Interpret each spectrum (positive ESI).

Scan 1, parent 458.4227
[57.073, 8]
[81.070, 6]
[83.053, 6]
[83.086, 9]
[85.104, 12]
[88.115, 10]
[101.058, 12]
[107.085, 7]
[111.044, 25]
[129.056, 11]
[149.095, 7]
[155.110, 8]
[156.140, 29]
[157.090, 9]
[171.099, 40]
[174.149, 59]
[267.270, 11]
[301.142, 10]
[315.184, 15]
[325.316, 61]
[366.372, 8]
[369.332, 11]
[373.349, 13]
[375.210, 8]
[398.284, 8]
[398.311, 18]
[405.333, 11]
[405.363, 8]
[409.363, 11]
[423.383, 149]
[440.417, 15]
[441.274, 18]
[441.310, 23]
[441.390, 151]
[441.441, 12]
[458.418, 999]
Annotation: Best ion formula, uncertain: C27H56NO4+. This scan alone may not settle the call. Observed at 302 s.

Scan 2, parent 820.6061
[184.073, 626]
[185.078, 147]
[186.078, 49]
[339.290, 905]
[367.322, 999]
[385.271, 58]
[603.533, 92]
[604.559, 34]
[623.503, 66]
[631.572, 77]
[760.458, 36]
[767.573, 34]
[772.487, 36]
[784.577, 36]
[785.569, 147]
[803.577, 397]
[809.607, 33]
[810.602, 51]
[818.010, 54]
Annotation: Neutral losses: NH3 to 803.577, H2O + NH3 to 785.569. Observed at 376 s.

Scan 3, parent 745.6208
[184.071, 44]
[264.272, 79]
[339.286, 33]
[340.291, 40]
[364.356, 33]
[367.322, 32]
[586.593, 363] C40H76NO+
[604.541, 485] C35H75NO4P+
[604.602, 999] C40H78NO2+
[605.541, 43]
[630.559, 31]
[684.572, 56] C40H79NO5P+ loss of C2H7NO
[685.444, 51]
[727.601, 115]
[727.651, 35]
Annotation: Ion C42H86N2O6P+, likely [M+H]+ of C42H85N2O6P; structure open. Class: Organic phosphoric acids and derivatives. This scan alone may not settle the call. Confidence 0.81. Observed at 463 s.

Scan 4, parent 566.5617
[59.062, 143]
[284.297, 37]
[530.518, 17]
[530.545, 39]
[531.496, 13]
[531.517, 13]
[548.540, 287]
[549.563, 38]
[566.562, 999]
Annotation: Reads as inorganic or metal-containing ion. Confidence 0.65. Observed at 428 s.

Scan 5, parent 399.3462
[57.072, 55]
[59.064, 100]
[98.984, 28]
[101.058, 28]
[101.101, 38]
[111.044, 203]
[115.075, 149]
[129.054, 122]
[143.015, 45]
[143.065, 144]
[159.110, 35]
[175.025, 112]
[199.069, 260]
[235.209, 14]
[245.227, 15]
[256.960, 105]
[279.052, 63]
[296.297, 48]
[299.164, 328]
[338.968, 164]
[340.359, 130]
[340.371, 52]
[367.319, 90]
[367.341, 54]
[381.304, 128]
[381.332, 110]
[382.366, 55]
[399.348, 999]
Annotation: Neutral losses: CH4O to 367.319. Small ions: 111.044 C6H7O2+. Observed at 322 s.

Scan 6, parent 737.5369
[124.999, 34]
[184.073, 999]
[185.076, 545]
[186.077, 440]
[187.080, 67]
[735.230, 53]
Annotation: A weak lead: PC O-34:6, C42H74NO7P, [M+H]+. What was isolated is the M+1 isotope of that ion. Confidence 0.52. Observed at 388 s.

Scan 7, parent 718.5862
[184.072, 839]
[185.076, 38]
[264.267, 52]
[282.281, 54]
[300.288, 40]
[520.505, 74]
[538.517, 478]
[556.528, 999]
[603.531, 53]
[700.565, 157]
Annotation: Ranked ion formulas (unconfirmed): C39H81N3O6P+, score 0.20. Observed at 353 s.

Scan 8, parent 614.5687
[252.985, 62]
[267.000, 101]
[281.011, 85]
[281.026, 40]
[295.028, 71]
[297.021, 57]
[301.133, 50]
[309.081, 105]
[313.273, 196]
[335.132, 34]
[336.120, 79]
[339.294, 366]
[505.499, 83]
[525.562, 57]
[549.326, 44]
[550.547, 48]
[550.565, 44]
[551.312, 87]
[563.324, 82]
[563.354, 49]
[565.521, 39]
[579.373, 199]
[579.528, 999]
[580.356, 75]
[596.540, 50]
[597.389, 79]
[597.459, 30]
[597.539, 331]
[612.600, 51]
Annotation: Neutral losses: NH3 to 597.539, H2O + NH3 to 579.528. Observed at 446 s.

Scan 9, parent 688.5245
[247.234, 8]
[297.234, 8]
[299.258, 29] C18H35O3+
[311.256, 55]
[313.272, 61]
[325.273, 98] C20H37O3+
[339.290, 245] C21H39O3+
[350.244, 102] C17H37NO4P+
[364.259, 31] C18H39NO4P+
[376.272, 20]
[378.267, 19]
[378.287, 13]
[390.291, 19]
[420.282, 9]
[434.258, 10]
[462.283, 17]
[462.304, 8]
[503.295, 14]
[503.312, 21] C26H48O7P+
[547.508, 151] C36H67O3+
[653.457, 8]
[653.482, 11]
[653.534, 14]
[653.600, 8]
[670.506, 11]
[671.479, 25]
[688.529, 999] C38H75NO7P+ precursor
Annotation: Best ion formula, uncertain: C38H75NO7P+. Observed at 410 s.

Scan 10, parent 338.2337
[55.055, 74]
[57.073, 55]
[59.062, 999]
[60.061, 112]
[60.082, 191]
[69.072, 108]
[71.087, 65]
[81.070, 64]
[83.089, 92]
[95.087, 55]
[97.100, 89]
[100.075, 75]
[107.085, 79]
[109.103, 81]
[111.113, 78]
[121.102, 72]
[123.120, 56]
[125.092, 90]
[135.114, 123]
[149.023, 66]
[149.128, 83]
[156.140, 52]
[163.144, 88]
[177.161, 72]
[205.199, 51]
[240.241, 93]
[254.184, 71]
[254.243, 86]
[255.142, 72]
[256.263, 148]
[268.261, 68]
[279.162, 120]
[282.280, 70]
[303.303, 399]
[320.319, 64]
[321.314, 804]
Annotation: Small ions: 121.102 C9H13+, 107.085 C8H11+, 81.070 C6H9+, 55.055 C4H7+. Observed at 296 s.

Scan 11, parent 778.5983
[184.073, 387] C5H15NO4P+
[339.292, 70]
[340.291, 57]
[341.307, 74]
[342.307, 72]
[579.536, 36]
[592.551, 30]
[593.540, 150]
[623.512, 57]
[637.523, 79]
[720.551, 605] C39H79NO8P+ loss of C3H6O
[758.570, 999]
Annotation: Best ion formula, uncertain: C42H85NO9P+. Confidence 0.56. Observed at 368 s.

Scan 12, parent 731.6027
[184.072, 352] C5H15NO4P+
[185.076, 11]
[731.602, 999] C41H84N2O6P+ precursor
Annotation: Best ion formula, uncertain: C41H84N2O6P+. Class: Sphingolipids. This scan alone may not settle the call. Confidence 0.86. Observed at 372 s.

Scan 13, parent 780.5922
[184.073, 160] C5H15NO4P+
[597.489, 13] C39H65O4+
[625.519, 108]
[639.517, 6]
[721.484, 10]
[780.594, 999] C45H83NO7P+ precursor
Annotation: Best ion formula, uncertain: C45H83NO7P+. Confidence 0.82. Observed at 381 s.

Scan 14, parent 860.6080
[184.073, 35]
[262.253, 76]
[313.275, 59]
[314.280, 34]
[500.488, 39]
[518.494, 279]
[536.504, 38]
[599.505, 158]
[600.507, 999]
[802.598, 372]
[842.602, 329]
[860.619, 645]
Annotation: Ion formula C46H86NO13+; adduct and structure open. This scan alone may not settle the call. Observed at 321 s.

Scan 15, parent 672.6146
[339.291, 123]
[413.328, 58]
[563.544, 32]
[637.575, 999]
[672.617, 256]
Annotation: Neutral losses: H2O + NH3 to 637.575. Ranked ion formulas (unconfirmed): C40H82NO6+, score 0.87. The first would be C40H78O6 as [M+NH4]+. Observed at 471 s.

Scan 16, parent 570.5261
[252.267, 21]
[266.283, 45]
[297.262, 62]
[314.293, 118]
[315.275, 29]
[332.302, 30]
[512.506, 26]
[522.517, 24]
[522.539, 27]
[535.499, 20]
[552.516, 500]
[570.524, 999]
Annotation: Best ion formula, uncertain: C36H69NNaO2+. Another ion of the same compound would help confirm this. Observed at 450 s.

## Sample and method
Organism or sample type: Mus musculus
Genotype: RAGE knockout
Method: QTOF positive mode
Treatment: palmitate + oleate
Material: macrophages
Dataset: Metabolomics Workbench ST000684 - GNPS - Effect of fatty acids on macrophage (wild type versus knockout) lipid levels
Keywords: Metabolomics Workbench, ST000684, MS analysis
